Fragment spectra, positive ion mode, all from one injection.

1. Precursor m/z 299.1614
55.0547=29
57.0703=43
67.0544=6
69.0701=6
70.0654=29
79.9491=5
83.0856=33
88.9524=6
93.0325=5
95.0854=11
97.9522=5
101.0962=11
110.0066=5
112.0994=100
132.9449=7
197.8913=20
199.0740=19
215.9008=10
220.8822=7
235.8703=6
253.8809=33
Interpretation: Fragments with one fitting formula: 101.0962 C6H13O+, 95.0854 C7H11+, 83.0856 C6H11+, 70.0654 C4H8N+, 69.0701 C5H9+, 67.0544 C5H7+, 57.0703 C4H9+, 55.0547 C4H7+. Possible markers: 70.0654 (proline immonium). No formula scored well. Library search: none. tR 6.6 min.

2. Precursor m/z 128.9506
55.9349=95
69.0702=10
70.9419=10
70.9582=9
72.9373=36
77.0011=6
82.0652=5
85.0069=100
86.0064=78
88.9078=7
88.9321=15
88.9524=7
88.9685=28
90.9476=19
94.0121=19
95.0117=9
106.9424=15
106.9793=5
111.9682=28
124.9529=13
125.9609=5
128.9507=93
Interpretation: Reads as inorganic or metal-containing ion. Confidence 0.80. tR 6.6 min.

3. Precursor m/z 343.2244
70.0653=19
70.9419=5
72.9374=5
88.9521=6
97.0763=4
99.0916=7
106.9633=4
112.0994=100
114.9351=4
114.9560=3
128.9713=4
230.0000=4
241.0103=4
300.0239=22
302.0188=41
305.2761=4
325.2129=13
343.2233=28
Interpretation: Losses from the precursor: H2O to 325.2129. Fragments with one fitting formula: 99.0916 C5H11N2+, 70.0653 C4H8N+. Possible markers: 70.0653 (proline immonium). No formula scored well. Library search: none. tR 6.6 min.

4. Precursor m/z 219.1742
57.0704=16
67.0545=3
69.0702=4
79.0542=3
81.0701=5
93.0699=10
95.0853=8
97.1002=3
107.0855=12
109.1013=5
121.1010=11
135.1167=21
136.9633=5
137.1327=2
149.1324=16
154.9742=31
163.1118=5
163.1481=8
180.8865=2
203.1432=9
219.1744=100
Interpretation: Ion formula C15H23O+; adduct and structure open. Confidence 1.00. tR 6.6 min.
Candidates, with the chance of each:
3,5-Di-tert-butyl-4-hydroxybenzyl alcohol, CC(C)(C)c1cc(CO)cc(C(C)(C)C)c1O as [M+H-H2O]+, p=0.06
3,5-Di-tert-butylbenzaldehyde, CC(C)(C)c1cc(C=O)cc(C(C)(C)C)c1 as [M+H]+, p=0.04
beta-Sinensal, C=CC(=C)CCC=C(C)CCC=C(C)C=O as [M+H]+, p=0.04
not listed, p=0.86
Assigned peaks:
m/z 219.1744 precursor
m/z 203.1432 C14H19O+
m/z 163.1481 C12H19+
m/z 163.1118 C11H15O+
m/z 149.1324 C11H17+
m/z 137.1327 C10H17+
m/z 135.1167 C10H15+
m/z 121.1010 C9H13+
m/z 109.1013 C8H13+
m/z 107.0855 C8H11+
m/z 95.0853 C7H11+
m/z 93.0699 C7H9+
m/z 81.0701 C6H9+
m/z 79.0542 C6H7+
m/z 69.0702 C5H9+
m/z 67.0545 C5H7+
m/z 57.0704 C4H9+

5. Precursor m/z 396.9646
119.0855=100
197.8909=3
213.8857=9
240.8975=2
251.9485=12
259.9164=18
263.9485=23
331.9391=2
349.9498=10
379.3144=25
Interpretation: Reads as inorganic or metal-containing ion. Confidence 0.80. tR 6.6 min.

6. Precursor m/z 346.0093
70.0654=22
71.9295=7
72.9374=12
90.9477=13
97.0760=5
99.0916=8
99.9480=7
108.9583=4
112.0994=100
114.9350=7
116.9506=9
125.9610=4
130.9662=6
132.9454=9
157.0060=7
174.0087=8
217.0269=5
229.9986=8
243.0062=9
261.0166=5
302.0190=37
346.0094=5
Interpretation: Probably not a sample metabolite as such: iron adduct ion, FeC10H14N2O8+. Confidence 0.67. tR 6.6 min.

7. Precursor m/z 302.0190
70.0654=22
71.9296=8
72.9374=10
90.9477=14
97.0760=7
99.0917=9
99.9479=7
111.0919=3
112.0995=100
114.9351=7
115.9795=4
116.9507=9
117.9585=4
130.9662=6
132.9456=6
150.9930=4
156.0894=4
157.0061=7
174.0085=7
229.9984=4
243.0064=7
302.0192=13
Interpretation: Fragments with one fitting formula: 99.0917 C5H11N2+, 97.0760 C5H9N2+, 70.0654 C4H8N+. Possible markers: 70.0654 (proline immonium). No formula scored well. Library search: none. tR 6.7 min.

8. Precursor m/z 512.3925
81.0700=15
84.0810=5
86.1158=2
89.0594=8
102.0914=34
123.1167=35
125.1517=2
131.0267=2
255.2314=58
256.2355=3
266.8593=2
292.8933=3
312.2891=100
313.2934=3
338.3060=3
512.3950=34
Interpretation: Likely formula C29H53NO6 ([M+H]+, ion C29H54NO6+). Confidence 0.77. tR 6.7 min.
Candidates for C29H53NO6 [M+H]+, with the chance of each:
CCCCCCCCCCCCCC(=O)OCCN1C(C)(C)CC(OC(=O)CCC(=O)O)CC1(C)C (in silico), p=0.17
not listed, p=0.83
Assigned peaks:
m/z 512.3950 precursor
m/z 312.2891 C19H38NO2+
m/z 255.2314 C16H31O2+
m/z 123.1167 C9H15+
m/z 102.0914 C5H12NO+
m/z 84.0810 C5H10N+
m/z 81.0700 C6H9+

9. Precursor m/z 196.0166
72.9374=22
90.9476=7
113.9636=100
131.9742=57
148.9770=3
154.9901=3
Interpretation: Reads as inorganic or metal-containing ion. Confidence 0.80. tR 6.7 min.

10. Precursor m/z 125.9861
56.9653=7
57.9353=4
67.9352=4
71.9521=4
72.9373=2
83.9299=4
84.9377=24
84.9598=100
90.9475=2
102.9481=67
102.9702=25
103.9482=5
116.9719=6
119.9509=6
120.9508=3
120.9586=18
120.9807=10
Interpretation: Reads as inorganic or metal-containing ion. Confidence 0.80. tR 6.7 min.

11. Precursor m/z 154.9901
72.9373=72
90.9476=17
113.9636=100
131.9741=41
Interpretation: Reads as inorganic or metal-containing ion. Confidence 0.80. tR 6.7 min.

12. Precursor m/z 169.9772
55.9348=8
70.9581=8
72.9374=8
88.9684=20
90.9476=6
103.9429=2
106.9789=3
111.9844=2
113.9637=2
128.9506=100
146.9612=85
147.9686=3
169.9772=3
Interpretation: Reads as inorganic or metal-containing ion. Confidence 0.80. tR 6.7 min.

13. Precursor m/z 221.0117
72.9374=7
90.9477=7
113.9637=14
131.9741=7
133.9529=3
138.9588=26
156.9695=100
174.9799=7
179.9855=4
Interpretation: Reads as inorganic or metal-containing ion. Confidence 0.80. tR 6.7 min.

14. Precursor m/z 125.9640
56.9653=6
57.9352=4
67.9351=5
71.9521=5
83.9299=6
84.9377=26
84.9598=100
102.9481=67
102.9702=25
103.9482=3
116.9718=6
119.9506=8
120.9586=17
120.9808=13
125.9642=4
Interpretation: Reads as inorganic or metal-containing ion. Confidence 0.80. tR 6.8 min.

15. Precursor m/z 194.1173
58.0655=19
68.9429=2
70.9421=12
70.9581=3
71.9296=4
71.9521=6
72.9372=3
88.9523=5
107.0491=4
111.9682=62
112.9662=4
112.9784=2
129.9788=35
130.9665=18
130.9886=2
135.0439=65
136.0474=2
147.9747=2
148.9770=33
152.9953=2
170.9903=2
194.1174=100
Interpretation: Tentatively (4-carboxyphenyl)methyl-trimethylazanium, C[N+](C)(C)Cc1ccc(C(=O)O)cc1 (C11H16NO2, [M]+). tR 6.8 min.

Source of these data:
Organism or sample type: Rattus norvegicus
Instrument: Q Exactive
Preparation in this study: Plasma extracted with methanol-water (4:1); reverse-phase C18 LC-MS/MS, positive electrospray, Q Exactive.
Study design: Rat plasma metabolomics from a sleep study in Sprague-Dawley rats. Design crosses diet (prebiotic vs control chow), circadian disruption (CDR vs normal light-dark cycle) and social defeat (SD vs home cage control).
Sample: method: C18 reverse phase, positive mode, Q Exactive; extract: methanol-water (4:1); treatment: prebiotic diet; strain: Sprague-Dawley; time: day 60; latitude and longitude as deposited: 40.10 N, 102.50 W; material: blood plasma; light cycle: normal light-dark
Title: ONR Primary - Rat - plasma
Tags: GNPS, ONR, sleep, metabolomics
